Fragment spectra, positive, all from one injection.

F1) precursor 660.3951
strong (>30%): 67.0551 [C5H7+] 81.0706 [C6H9+] 93.0704 [C7H9+] 269.1748 [C15H25O4+] 463.3054 [C27H43O6+ (C6H15NO6 lost)]
medium (5-30%): 69.0707 [C5H9+] 79.0549 [C6H7+] 83.0862 [C6H11+] 91.0548 [C7H7+] 95.0861 [C7H11+] 107.0860 [C8H11+] 121.1015 [C9H13+] 149.1326 [C11H17+] 464.3088
-> C33H58NO12+; most likely C33H54O12 as [M+NH4]+. No structure assigned. Confidence 0.81. Collision energy 27.5.

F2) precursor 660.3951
strong (>30%): 67.0550 [C5H7+] 81.0706 [C6H9+] 93.0704 [C7H9+] 269.1747 [C15H25O4+] 463.3055 [C27H43O6+ (C6H15NO6 lost)]
medium (5-30%): 69.0707 [C5H9+] 79.0549 [C6H7+] 83.0862 [C6H11+] 91.0548 [C7H7+] 95.0861 [C7H11+] 107.0860 [C8H11+] 121.1014 [C9H13+] 149.1326 [C11H17+] 195.1383 [C12H19O2+]
-> C33H58NO12+; most likely C33H54O12 as [M+NH4]+. No structure assigned. Confidence 0.81. Collision energy 27.5.

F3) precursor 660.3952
strong (>30%): 81.0706 [C6H9+] 269.1747 [C15H25O4+] 463.3053 [C27H43O6+ (C6H15NO6 lost)]
medium (5-30%): 67.0551 [C5H7+] 79.0549 [C6H7+] 91.0549 [C7H7+] 93.0705 [C7H9+] 95.0862 [C7H11+] 107.0859 [C8H11+] 121.1015 [C9H13+] 147.0439 [C9H7O2+] 149.1328 [C11H17+] 177.0547 [C10H9O3+] 445.2969
-> C33H58NO12+; most likely C33H54O12 as [M+NH4]+. No structure assigned. Confidence 0.81. Collision energy 27.5.

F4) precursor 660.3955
strong (>30%): 67.0551 [C5H7+] 81.0706 [C6H9+] 93.0705 [C7H9+] 269.1748 [C15H25O4+] 463.3056 [C27H43O6+ (C6H15NO6 lost)]
medium (5-30%): 69.0707 [C5H9+] 79.0549 [C6H7+] 91.0548 [C7H7+] 95.0860 [C7H11+] 107.0860 [C8H11+] 121.1014 [C9H13+] 133.1014 [C10H13+] 149.1328 [C11H17+] 445.2952
-> C33H58NO12+; most likely C33H54O12 as [M+NH4]+. No structure assigned. Confidence 0.81. Collision energy 27.5.

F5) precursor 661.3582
strong (>30%): 67.0551 [C5H7+] 79.0549 [C6H7+] 81.0342 [C5H5O+] 81.0706 [C6H9+] 91.0548 [C7H7+] 93.0704 [C7H9+] 95.0497 [C6H7O+] 95.0861 [C7H11+] 111.0081 [C5H3O3+] 121.1015 [C9H13+] 139.0391 [C7H7O3+] 333.2061 [C20H29O4+] 335.2216 [C20H31O4+] 607.3264 [C36H47O8+ (3 H2O lost)]
-> C36H53O11+; most likely C36H52O11 as [M+H]+. No structure assigned. Confidence 0.71. Collision energy 27.5.
Chance of each structure for C36H52O11 [M+H]+: Reveromycin B, CCCCC1(C(C=CC(C)=CC(=O)O)OC(=O)CCC(=O)O)CCC2(CCC(C)C(CC=C(C)C=CC(O)C(C)C=CC(=O)O)O2)O1 (18%) | Reveromycin, CCCCC1(OC(=O)CCC(=O)O)CCC2(CCC(C)C(CC=C(C)C=CC(O)C(C)C=CC(=O)O)O2)OC1C=CC(C)=CC(=O)O (12%) | none of these (70%)

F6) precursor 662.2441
strong (>30%): 137.0597 [C8H9O2+] 189.0910 [C12H13O2+]
medium (5-30%): 129.0700 [C10H9+] 153.0183 [C7H5O4+] 157.0649 [C11H9O+] 174.0676 [C11H10O2+•] 175.0755 [C11H11O2+]
weak (<5%): 85.0291 [C4H5O2+] 122.0364 128.0622 131.0492 138.0632 190.0944 313.1432 [C19H21O4+]
-> Best ion formula, uncertain: C32H40NO14+. Confidence 0.66. Collision energy 27.5.

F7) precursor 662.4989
strong (>30%): 55.0551 [C4H7+] 57.0708 [C4H9+] 67.0551 [C5H7+] 79.0550 [C6H7+] 81.0705 [C6H9+] 87.0447 [C4H7O2+] 91.0548 [C7H7+] 93.0705 [C7H9+] 95.0862 [C7H11+] 105.0703 [C8H9+] 109.1015 [C8H13+] 275.2001 [C18H27O2+] 627.4577
medium (5-30%): 107.0860 [C8H11+]
-> Best ion formula, uncertain: C39H68NO7+. Confidence 0.59. Collision energy 27.5.

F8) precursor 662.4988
strong (>30%): 67.0551 [C5H7+] 79.0550 [C6H7+] 81.0706 [C6H9+] 91.0548 [C7H7+] 93.0705 [C7H9+] 95.0861 [C7H11+] 105.0703 [C8H9+] 107.0859 [C8H11+] 119.0859 [C9H11+] 275.2007 [C18H27O2+] 335.2581 [C21H35O3+] 367.2483 [C21H35O5+]
medium (5-30%): 69.0708 [C5H9+] 627.4604
-> Best ion formula, uncertain: C39H68NO7+. Confidence 0.59. Collision energy 27.5.

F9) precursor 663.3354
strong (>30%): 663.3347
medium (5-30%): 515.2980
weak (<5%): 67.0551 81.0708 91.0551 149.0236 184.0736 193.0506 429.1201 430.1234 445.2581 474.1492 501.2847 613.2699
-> No formula scored well. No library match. Collision energy 27.5.

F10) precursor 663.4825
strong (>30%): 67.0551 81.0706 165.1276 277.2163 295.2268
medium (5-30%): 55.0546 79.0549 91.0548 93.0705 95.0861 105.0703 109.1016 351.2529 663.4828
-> Small ions: 165.1276 C11H17O+, 109.1016 C8H13+, 105.0703 C8H9+, 95.0861 C7H11+, 93.0705 C7H9+, 91.0548 C7H7+, 55.0546 C4H7+. No formula scored well. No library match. Collision energy 27.5.

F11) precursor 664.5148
strong (>30%): 67.0551 [C5H7+] 79.0549 [C6H7+] 81.0706 [C6H9+] 93.0705 [C7H9+] 95.0861 [C7H11+] 277.2166 [C18H29O2+] 335.2581 [C21H35O3+]
medium (5-30%): 55.0551 [C4H7+] 91.0548 [C7H7+] 105.0703 [C8H9+] 107.0860 [C8H11+] 351.2533 [C21H35O4+] 369.2635 [C21H37O5+] 629.4783 [C39H65O6+ (H2O + NH3 lost)]
-> Best ion formula, uncertain: C39H70NO7+. Confidence 0.52. Collision energy 27.5.

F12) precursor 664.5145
strong (>30%): 55.0551 [C4H7+] 67.0551 [C5H7+] 69.0707 [C5H9+] 79.0550 [C6H7+] 81.0706 [C6H9+] 91.0547 [C7H7+] 93.0704 [C7H9+] 95.0860 [C7H11+] 107.0859 [C8H11+] 275.1999 335.2590 [C21H35O3+] 337.2746 [C21H37O3+] 529.3885 629.4765 [C39H65O6+ (H2O + NH3 lost)]
-> Best ion formula, uncertain: C39H70NO7+. Confidence 0.52. Collision energy 27.5.

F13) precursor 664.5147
strong (>30%): 67.0551 [C5H7+] 69.0708 [C5H9+] 79.0550 [C6H7+] 81.0706 [C6H9+] 93.0706 [C7H9+] 95.0861 [C7H11+] 275.2010 [C18H27O2+] 337.2737 [C21H37O3+]
medium (5-30%): 55.0552 [C4H7+] 91.0549 [C7H7+] 105.0704 [C8H9+] 367.2482 [C21H35O5+] 611.4682 [C39H63O5+ (2 H2O + NH3 lost)] 629.4793 [C39H65O6+ (H2O + NH3 lost)]
-> Best ion formula, uncertain: C39H70NO7+. Collision energy 27.5.

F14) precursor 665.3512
strong (>30%): 665.3507 [C33H54NaO12+ (precursor)]
medium (5-30%): 81.0707 [C6H9+] 453.2093 [C21H34NaO9+]
weak (<5%): 61.0293 [C2H5O2+] 67.0552 [C5H7+] 69.0345 [C4H5O+] 73.0293 [C3H5O2+] 83.0499 [C5H7O+] 85.0294 [C4H5O2+] 91.0395 [C3H7O3+] 93.0705 [C7H9+] 97.0292 [C5H5O2+] 111.0447 [C6H7O2+] 153.0549 [C8H9O3+]
-> C33H54NaO12+; most likely C33H54O12 as [M+Na]+. No structure assigned. Confidence 0.75. Collision energy 27.5.

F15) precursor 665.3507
strong (>30%): 665.3505 [C33H54NaO12+ (precursor)]
medium (5-30%): 81.0706 [C6H9+] 93.0704 [C7H9+] 453.2097 [C21H34NaO9+]
weak (<5%): 61.0293 [C2H5O2+] 67.0551 [C5H7+] 69.0344 [C4H5O+] 73.0292 [C3H5O2+] 79.0548 [C6H7+] 85.0291 [C4H5O2+] 91.0396 [C3H7O3+] 97.0289 [C5H5O2+] 107.0859 [C8H11+] 149.1330 [C11H17+]
-> C33H54NaO12+; most likely C33H54O12 as [M+Na]+. No structure assigned. Confidence 0.78. Collision energy 27.5.

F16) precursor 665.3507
strong (>30%): 665.3507 [C33H54NaO12+ (precursor)]
medium (5-30%): 453.2102 [C21H34NaO9+]
weak (<5%): 61.0292 [C2H5O2+] 67.0552 [C5H7+] 69.0344 [C4H5O+] 73.0293 [C3H5O2+] 79.0549 [C6H7+] 81.0706 [C6H9+] 85.0290 [C4H5O2+] 91.0395 [C3H7O3+] 91.0550 [C7H7+] 93.0704 [C7H9+] 97.0288 [C5H5O2+] 243.0842 [C9H16NaO6+]
-> C33H54NaO12+; most likely C33H54O12 as [M+Na]+. No structure assigned. Confidence 0.77. Collision energy 27.5.

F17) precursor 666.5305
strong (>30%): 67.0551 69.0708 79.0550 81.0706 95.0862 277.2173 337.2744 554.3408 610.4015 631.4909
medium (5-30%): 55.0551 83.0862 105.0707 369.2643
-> No formula scored well. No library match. Collision energy 27.5.

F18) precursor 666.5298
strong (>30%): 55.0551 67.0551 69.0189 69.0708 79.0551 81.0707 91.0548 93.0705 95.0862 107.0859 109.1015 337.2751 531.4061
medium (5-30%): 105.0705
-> Small ions: 109.1015 C8H13+, 107.0859 C8H11+, 105.0705 C8H9+, 95.0862 C7H11+, 91.0548 C7H7+. No formula scored well. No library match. Collision energy 27.5.

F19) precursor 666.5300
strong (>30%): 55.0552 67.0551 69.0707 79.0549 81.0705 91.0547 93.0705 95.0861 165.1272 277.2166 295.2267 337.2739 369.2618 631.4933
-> Neutral losses: H2O + NH3 to 631.4933. Small ions: 165.1272 C11H17O+, 95.0861 C7H11+, 93.0705 C7H9+, 91.0547 C7H7+. No formula scored well. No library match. Collision energy 27.5.

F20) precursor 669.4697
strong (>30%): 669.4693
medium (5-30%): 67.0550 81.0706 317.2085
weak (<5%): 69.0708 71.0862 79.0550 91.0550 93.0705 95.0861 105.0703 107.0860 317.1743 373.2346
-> Small ions: 107.0860 C8H11+, 105.0703 C8H9+, 95.0861 C7H11+, 93.0705 C7H9+. No formula scored well. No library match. Collision energy 27.5.

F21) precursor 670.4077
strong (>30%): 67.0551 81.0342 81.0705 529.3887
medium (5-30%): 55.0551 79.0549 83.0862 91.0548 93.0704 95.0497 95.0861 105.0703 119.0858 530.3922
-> Neutral losses: C2H8NO4P to 529.3887. Small ions: 119.0858 C9H11+, 105.0703 C8H9+, 95.0861 C7H11+, 95.0497 C6H7O+, 93.0704 C7H9+, 91.0548 C7H7+. No formula scored well. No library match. Collision energy 27.5.

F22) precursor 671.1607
strong (>30%): 119.0495 [C8H7O+] 175.0392 [C10H7O3+] 207.0654 [C11H11O4+]
medium (5-30%): 91.0549 [C7H7+] 145.0286 [C9H5O2+] 147.0442 [C9H7O2+] 177.0548 [C10H9O3+] 303.0501 [C15H11O7+] 351.1077 [C17H19O8+]
weak (<5%): 81.0342 157.0398 179.0707 208.0686 369.1190
-> Tentatively COc1cc(C=CC(=O)OCC2OC(Oc3c(-c4ccc(O)c(O)c4)oc4cc(O)cc(O)c4c3=O)C(O)C(O)C2O)cc(OC)c1O or a related isomer (C32H30O16, [M+H]+). Confidence 0.52. Collision energy 27.5.
Chance of each structure for C32H30O16 [M+H]+: COc1cc(C=CC(=O)OCC2OC(Oc3c(-c4ccc(O)c(O)c4)oc4cc(O)cc(O)c4c3=O)C(O)C(O)C2O)cc(OC)c1O (34%) | COc1cc(C=CC(=O)OCC2OC(Oc3cc(O)c4c(=O)c(O)c(-c5ccc(O)c(O)c5)oc4c3)C(O)C(O)C2O)cc(OC)c1O (in silico) (8%) | none of these (58%)

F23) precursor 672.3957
strong (>30%): 67.0551 [C5H7+] 79.0550 [C6H7+] 81.0706 [C6H9+] 93.0706 [C7H9+] 475.3060 [C28H43O6+ (C6H15NO6 lost)]
medium (5-30%): 55.0552 [C4H7+] 91.0549 [C7H7+] 95.0861 [C7H11+] 105.0704 [C8H9+] 107.0860 [C8H11+] 207.1381 [C13H19O2+] 269.1751 [C15H25O4+] 281.1750 [C16H25O4+] 476.3099
-> C34H58NO12+; most likely C34H54O12 as [M+NH4]+. No structure assigned. Confidence 0.87. Collision energy 27.5.

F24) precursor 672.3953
strong (>30%): 67.0551 [C5H7+] 79.0549 [C6H7+] 81.0706 [C6H9+] 91.0548 [C7H7+] 93.0705 [C7H9+] 281.1747 [C16H25O4+] 475.3064 [C28H43O6+ (C6H15NO6 lost)]
medium (5-30%): 69.0707 [C5H9+] 95.0860 [C7H11+] 105.0703 [C8H9+] 107.0860 [C8H11+] 119.0859 [C9H11+] 147.1168 [C11H15+] 269.1747 [C15H25O4+]
-> C34H58NO12+; most likely C34H54O12 as [M+NH4]+. No structure assigned. Confidence 0.87. Collision energy 27.5.

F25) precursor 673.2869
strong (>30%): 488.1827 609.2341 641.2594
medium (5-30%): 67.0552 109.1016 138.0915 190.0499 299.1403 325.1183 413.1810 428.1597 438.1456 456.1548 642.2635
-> Small ions: 138.0915 C8H12NO+, 109.1016 C8H13+. No formula scored well. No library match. Collision energy 27.5.

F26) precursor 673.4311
strong (>30%): 55.0551 [C4H7+] 67.0551 [C5H7+] 79.0549 [C6H7+] 81.0706 [C6H9+] 91.0548 [C7H7+] 93.0705 [C7H9+] 273.1849 [C18H25O2+] 291.1955 [C18H27O3+] 477.2846 [C27H41O7+ (C12H20O2 lost)]
medium (5-30%): 105.0703 [C8H9+] 107.0860 [C8H11+] 119.0858 [C9H11+] 123.0807 [C8H11O+] 163.1118 [C11H15O+]
-> Best ion formula, uncertain: C39H61O9+. Confidence 0.81. Collision energy 27.5.

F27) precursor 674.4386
strong (>30%): 184.0733 [C5H15NO4P+]
medium (5-30%): 60.0816 [C3H10N+] 86.0970 [C5H12N+] 125.0000 [C2H6O4P+]
weak (<5%): 71.0737 98.9844 104.1077 185.0767 674.4407 [C35H65NO9P+ (precursor)]
-> Best ion formula, uncertain: C35H65NO9P+. Confidence 0.90. Collision energy 27.5.

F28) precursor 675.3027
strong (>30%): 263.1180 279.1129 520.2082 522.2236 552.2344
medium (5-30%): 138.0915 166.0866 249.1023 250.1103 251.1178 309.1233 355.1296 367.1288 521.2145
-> Small ions: 166.0866 C9H12NO2+, 138.0915 C8H12NO+. No formula scored well. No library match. Collision energy 27.5.

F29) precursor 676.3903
strong (>30%): 67.0551 [C5H7+] 79.0549 [C6H7+] 81.0342 [C5H5O+] 81.0706 [C6H9+] 91.0549 [C7H7+] 93.0705 [C7H9+] 211.1330 [C12H19O3+] 269.1748 [C15H25O4+] 285.1700 [C15H25O5+] 461.2896 479.3006 [C27H43O7+ (C6H15NO6 lost)]
medium (5-30%): 107.0860 [C8H11+] 193.1224 [C12H17O2+] 267.1595 [C15H23O4+]
-> C33H58NO13+; most likely C33H54O13 as [M+NH4]+. No structure assigned. Confidence 0.83. Collision energy 27.5.

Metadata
Source given for the study: Persicaria chinensis
MS platform: Q Exactive
Title: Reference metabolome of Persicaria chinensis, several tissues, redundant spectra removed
